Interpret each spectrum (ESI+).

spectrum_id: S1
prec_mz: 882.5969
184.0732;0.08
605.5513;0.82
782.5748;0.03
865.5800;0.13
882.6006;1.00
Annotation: Tentative composition C45H87NO13P+. The selected precursor is its M+2 isotope peak. Confidence 0.51. Elutes at 6.3 min.

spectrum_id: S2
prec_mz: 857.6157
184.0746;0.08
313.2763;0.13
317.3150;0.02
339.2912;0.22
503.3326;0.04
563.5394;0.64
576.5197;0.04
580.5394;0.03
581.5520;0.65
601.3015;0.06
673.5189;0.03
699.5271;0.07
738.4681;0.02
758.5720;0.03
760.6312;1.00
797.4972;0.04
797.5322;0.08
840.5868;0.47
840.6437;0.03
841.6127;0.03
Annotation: Tentative composition C50H86N2O7P+. This ion alone may not settle the call. Confidence 0.63. Elutes at 6.3 min.
Fragment ions: 840.5868 = C50H83NO7P+ (loss of NH3); 563.5394 = C37H71O3+

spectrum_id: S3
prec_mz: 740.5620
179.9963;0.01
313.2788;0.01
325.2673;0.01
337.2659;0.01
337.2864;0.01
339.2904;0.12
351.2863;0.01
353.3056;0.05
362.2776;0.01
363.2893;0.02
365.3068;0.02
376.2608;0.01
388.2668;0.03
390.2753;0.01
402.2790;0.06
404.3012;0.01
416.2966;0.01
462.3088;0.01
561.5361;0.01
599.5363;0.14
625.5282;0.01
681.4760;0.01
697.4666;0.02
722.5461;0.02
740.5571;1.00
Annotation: Composition C42H79NO7P+; not identified further. Likely class: Glycerophospholipids. Confidence 0.97. Elutes at 7.1 min.
Fragment ions: 740.5571 = precursor; 722.5461 = C42H77NO6P+ (loss of H2O); 561.5361 = C34H74O3P+ (loss of C8H5NO4); 390.2753 = C20H41NO4P+; 376.2608 = C19H39NO4P+; 365.3068 = C23H41O3+; 363.2893 = C23H39O3+; 353.3056 = C22H41O3+; 339.2904 = C21H39O3+

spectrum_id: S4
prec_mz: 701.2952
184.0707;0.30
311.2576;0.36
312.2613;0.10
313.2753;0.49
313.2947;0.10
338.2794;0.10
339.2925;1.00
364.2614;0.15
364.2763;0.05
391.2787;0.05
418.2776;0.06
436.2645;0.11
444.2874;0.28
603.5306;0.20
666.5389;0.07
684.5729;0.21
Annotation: Ranked ion formulas (unconfirmed): C39H40F3N4O5+ (83% of fragment height). Top candidate: [M+H]+ of C39H39F3N4O5. Elutes at 7.2 min.

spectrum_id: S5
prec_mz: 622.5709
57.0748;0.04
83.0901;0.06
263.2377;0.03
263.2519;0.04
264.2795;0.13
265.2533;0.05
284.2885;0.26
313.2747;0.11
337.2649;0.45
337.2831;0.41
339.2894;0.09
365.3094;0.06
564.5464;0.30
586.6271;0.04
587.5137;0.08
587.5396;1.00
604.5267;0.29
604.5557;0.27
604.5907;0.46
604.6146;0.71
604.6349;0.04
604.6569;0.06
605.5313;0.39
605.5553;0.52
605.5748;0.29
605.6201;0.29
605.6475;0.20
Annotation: Likely inorganic or metal-containing ion. Confidence 0.65. Elutes at 8.2 min.

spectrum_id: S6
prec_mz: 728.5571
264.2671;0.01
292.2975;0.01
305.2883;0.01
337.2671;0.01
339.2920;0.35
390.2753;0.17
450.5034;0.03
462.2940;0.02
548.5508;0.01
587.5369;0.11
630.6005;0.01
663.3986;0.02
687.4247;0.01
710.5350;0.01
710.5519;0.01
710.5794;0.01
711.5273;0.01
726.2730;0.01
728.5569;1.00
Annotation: Likely the lipid PE O-36:3 (C41H78NO7P, [M+H]+). This scan alone may not settle the call. Confidence 0.88. Elutes at 8.7 min.
Fragment ions: 728.5569 = precursor; 450.5034 = C31H64N+; 390.2753 = C20H41NO4P+; 339.2920 = C24H37N+•

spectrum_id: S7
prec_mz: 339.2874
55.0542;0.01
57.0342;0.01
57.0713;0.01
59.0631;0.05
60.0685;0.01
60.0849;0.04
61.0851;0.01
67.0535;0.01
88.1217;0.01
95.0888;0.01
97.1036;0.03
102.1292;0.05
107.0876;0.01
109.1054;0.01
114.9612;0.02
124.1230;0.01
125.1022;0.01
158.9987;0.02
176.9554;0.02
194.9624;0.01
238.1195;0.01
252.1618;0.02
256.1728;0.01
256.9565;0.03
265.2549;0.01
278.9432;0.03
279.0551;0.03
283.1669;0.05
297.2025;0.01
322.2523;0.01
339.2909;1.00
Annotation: Tentative composition C21H39O3+. May be an in-source fragment. Elutes at 9.7 min.

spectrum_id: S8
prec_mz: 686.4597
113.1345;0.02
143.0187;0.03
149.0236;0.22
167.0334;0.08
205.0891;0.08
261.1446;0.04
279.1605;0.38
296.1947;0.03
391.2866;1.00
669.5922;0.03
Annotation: Tentative composition C40H64NO8+. This ion alone may not settle the call. Confidence 0.63. Elutes at 9.8 min.
Fragment ions: 279.1605 = C16H23O4+; 167.0334 = C8H7O4+; 149.0236 = C8H5O3+

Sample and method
Organism or sample type: Mus musculus
Time: 16 weeks of age
Strain: C57BL/6
Material: dorsal root ganglia
Treatment: high-fat diet plus streptozotocin
Data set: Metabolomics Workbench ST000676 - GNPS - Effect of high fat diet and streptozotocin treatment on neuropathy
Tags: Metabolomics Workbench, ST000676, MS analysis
